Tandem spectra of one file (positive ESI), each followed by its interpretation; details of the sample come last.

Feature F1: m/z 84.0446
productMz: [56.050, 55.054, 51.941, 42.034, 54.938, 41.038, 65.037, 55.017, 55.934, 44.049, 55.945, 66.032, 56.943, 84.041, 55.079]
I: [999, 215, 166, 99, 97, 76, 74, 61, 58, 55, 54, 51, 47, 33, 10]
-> Neutral losses: CO to 56.050. Ranked ion formulas (unconfirmed): C4H6NO+ 0.83. If C4H6NO+: fragments: 56.050 C3H6N+, 55.017 C3H3O+, 42.034 C2H4N+, 41.038 C3H5+.

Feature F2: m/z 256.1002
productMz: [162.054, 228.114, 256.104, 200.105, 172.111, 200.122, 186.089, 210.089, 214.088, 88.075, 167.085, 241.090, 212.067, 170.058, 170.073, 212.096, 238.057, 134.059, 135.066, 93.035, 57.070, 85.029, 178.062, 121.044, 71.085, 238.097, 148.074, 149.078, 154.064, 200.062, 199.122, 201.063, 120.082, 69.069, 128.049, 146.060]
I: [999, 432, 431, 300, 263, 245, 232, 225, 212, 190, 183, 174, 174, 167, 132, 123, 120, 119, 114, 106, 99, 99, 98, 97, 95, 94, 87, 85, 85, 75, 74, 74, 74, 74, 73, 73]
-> Neutral losses: C2H2O to 214.088. By mass alone: 88.075 C4H10NO+, 85.029 C4H5O2+, 71.085 C5H11+, 69.069 C5H9+, 57.070 C4H9+.

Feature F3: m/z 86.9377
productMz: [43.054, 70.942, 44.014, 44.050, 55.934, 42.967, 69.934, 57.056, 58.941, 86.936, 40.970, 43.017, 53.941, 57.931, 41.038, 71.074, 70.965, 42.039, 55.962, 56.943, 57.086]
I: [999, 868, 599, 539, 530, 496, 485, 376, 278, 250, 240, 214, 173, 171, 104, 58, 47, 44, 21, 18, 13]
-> No confident match or formula.

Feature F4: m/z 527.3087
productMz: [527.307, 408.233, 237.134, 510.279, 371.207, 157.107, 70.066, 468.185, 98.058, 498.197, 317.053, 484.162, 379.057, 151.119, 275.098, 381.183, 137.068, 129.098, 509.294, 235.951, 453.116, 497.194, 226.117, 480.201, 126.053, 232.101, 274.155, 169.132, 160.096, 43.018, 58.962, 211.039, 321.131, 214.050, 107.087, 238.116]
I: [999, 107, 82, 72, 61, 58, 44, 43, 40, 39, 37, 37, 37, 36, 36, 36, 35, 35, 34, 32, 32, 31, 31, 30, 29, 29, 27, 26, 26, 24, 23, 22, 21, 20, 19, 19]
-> By mass alone: 107.087 C8H11+, 70.066 C4H8N+, 43.018 C2H3O+. Often a marker: 70.066 (proline immonium); isomers are possible. Ranked ion formulas (unconfirmed): C25H43N4O8+ 0.16; C28H44N2NaO6+ 0.10.

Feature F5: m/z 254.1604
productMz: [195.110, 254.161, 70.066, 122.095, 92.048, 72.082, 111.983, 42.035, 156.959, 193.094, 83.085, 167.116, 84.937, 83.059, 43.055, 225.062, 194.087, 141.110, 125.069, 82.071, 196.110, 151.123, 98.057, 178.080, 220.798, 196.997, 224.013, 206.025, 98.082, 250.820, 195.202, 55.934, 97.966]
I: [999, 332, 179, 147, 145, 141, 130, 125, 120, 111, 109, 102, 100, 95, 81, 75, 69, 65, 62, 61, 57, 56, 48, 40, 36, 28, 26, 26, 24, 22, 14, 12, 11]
annotation: [null, "C11H20N5O2+ precursor", "C4H8N+", "C8H12N+", null, "C4H10N+", null, "C2H4N+", null, null, "C6H11+", null, null, "C4H7N2+", "C3H7+", null, null, null, null, null, null, "C9H15N2+", null, null, null, null, null, null, null, null, null, null, null]
-> Ion C11H20N5O2+, likely [M+H]+ of C11H19N5O2; structure open.
Possible structures for C11H19N5O2 [M+H]+ (probability): Verpacamide A, NC(N)=NCCCC1NC(=O)C2CCCN2C1=O 0.45; not listed 0.55

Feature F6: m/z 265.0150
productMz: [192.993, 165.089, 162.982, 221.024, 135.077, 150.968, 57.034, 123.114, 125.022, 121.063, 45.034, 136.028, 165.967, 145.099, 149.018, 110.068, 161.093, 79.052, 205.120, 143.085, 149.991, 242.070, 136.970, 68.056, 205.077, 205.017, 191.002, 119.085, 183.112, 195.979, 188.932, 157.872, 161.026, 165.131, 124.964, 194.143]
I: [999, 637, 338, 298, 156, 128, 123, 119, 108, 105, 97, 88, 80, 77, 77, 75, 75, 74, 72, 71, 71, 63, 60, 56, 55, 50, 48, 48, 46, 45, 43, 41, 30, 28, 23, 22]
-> Neutral losses: CO2 to 221.024. By mass alone: 57.034 C3H5O+, 45.034 C2H5O+.

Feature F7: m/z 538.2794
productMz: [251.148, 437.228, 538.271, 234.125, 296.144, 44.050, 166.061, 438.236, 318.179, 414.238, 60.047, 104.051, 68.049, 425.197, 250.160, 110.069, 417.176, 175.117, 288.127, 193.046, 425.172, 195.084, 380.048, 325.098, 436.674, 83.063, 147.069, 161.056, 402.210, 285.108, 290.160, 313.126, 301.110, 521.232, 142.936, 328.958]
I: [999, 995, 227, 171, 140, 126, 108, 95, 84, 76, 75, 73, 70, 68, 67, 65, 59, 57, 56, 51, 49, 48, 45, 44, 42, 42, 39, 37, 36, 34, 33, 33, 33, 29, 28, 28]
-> By mass alone: 68.049 C4H6N+, 44.050 C2H6N+.

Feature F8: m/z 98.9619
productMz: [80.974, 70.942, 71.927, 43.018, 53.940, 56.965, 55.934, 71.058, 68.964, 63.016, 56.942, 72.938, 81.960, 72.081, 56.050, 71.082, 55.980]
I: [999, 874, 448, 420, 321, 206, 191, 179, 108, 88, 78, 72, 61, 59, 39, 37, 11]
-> Reads as inorganic or metal-containing ion.

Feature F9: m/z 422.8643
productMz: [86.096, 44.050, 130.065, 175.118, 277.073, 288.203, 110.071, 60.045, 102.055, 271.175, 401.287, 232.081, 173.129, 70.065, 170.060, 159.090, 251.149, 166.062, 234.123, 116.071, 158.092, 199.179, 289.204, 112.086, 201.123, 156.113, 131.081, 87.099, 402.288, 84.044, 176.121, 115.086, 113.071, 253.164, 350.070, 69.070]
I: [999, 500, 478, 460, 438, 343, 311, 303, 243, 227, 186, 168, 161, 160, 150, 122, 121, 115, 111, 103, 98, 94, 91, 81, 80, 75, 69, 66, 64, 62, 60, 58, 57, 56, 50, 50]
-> By mass alone: 130.065 C9H8N+, 116.071 C5H10NO2+, 115.086 C5H11N2O+, 113.071 C5H9N2O+, 102.055 C4H8NO2+, 86.096 C5H12N+, 84.044 C4H6NO+, 70.065 C4H8N+, 60.045 C2H6NO+, 44.050 C2H6N+. Often a marker: 130.065 (indole methylene), 86.096 (leucine or isoleucine immonium), 70.065 (proline immonium); isomers are possible.

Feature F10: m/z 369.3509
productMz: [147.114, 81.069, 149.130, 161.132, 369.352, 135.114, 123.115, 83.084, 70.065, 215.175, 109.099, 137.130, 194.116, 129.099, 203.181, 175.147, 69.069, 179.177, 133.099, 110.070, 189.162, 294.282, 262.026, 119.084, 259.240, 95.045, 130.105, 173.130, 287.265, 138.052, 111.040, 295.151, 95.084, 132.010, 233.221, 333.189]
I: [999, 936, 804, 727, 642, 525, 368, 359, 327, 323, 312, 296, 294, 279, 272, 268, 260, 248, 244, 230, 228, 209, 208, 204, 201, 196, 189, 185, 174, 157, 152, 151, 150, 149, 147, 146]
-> By mass alone: 161.132 C12H17+, 70.065 C4H8N+, 69.069 C5H9+. Often a marker: 70.065 (proline immonium); isomers are possible.

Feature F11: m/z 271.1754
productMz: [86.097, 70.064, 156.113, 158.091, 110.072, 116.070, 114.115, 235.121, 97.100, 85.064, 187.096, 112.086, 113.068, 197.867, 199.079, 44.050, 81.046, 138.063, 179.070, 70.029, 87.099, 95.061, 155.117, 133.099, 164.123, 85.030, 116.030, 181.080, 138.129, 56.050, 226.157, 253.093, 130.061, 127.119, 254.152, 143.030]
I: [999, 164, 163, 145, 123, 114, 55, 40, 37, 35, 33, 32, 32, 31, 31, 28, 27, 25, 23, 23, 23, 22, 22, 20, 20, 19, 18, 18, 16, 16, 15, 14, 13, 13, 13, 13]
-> Ranked ion formulas (unconfirmed): C12H23N4O3+ 0.85. The first would be C12H22N4O3 as [M+H]+. If C12H23N4O3+: assigned ions: 158.091 C6H12N3O2+, 156.113 C7H14N3O+, 116.070 C5H10NO2+, 110.072 C5H8N3+, 86.097 C5H12N+, 70.064 C4H8N+. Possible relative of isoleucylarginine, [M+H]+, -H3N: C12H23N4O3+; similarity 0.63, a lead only.

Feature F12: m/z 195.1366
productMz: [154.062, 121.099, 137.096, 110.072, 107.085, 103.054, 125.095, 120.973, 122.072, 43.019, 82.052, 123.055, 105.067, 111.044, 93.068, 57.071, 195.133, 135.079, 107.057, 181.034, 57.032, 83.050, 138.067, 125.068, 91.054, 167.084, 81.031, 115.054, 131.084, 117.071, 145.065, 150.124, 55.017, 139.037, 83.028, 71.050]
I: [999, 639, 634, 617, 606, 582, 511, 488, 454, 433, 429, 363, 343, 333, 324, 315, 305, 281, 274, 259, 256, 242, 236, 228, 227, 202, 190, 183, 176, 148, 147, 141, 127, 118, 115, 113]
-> Best ion formula, uncertain: C12H19O2+.

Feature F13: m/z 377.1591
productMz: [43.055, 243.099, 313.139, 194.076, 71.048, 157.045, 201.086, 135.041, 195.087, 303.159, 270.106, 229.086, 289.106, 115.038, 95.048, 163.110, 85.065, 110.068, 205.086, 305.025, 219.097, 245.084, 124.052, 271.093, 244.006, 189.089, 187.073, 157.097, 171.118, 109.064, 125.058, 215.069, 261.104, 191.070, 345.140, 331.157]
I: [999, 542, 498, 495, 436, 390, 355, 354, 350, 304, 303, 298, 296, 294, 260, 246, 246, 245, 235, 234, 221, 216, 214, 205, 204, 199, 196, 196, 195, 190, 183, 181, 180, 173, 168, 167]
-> Ion C20H25O7+, likely [M+H]+ of C20H24O7; structure open.

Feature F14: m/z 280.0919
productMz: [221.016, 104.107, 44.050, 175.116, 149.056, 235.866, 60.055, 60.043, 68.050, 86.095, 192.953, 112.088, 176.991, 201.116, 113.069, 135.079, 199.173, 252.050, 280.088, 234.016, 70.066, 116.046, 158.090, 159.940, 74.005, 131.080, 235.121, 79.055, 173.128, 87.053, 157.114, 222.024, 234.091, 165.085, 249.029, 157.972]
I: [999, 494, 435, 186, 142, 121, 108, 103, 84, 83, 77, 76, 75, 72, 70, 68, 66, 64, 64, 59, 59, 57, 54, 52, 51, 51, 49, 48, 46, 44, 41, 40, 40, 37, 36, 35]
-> Composition C8H20NNaO6P+; not identified further.

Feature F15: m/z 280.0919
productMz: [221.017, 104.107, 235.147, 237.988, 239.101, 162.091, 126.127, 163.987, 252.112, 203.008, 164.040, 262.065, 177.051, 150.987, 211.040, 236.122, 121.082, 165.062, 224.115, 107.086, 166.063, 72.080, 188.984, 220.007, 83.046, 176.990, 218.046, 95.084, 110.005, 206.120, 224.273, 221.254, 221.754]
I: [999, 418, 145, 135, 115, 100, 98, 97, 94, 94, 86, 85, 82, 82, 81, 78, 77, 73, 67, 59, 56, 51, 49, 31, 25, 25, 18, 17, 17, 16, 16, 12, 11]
annotation: ["C5H11NaO6P+ (C3H9N lost)", "C5H14NO+", null, null, null, null, "C8H16N+", null, null, null, null, null, null, null, null, null, null, null, null, "C8H11+", "C5H13NO3P+", "C4H10N+", null, null, null, null, null, null, null, null, null, null, null]
-> [M+Na]+ of C8H20NO6P; best candidate, uncertain: Glycero-3-phosphocholine, C[N+](C)(C)CCOP(=O)([O-])OCC(O)CO. Likely class: Glycerophospholipids.
Possible structures for C8H20NO6P [M+Na]+ (probability): Glycero-3-phosphocholine, C[N+](C)(C)CCOP(=O)([O-])OCC(O)CO 0.62; beta-glycerylphosphocholine, C[N+](C)(C)CCOP(=O)([O-])OC(CO)CO 0.12; not listed 0.26

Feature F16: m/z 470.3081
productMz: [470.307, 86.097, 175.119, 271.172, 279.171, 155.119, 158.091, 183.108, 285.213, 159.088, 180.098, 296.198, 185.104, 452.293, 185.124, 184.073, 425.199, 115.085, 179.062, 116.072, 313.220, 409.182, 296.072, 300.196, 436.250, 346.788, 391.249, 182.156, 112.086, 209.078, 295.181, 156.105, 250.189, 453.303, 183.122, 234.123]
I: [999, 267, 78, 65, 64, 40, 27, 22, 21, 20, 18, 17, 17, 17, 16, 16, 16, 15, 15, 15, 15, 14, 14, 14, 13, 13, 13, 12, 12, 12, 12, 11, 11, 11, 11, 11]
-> By mass alone: 155.119 C8H15N2O+, 115.085 C5H11N2O+, 86.097 C5H12N+.

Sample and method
Organism: Homo sapiens
Instrument: 6545 Q-TOF LC/MS
Dataset: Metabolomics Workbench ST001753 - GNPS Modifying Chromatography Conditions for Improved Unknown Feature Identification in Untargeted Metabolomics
Keywords: GNPS
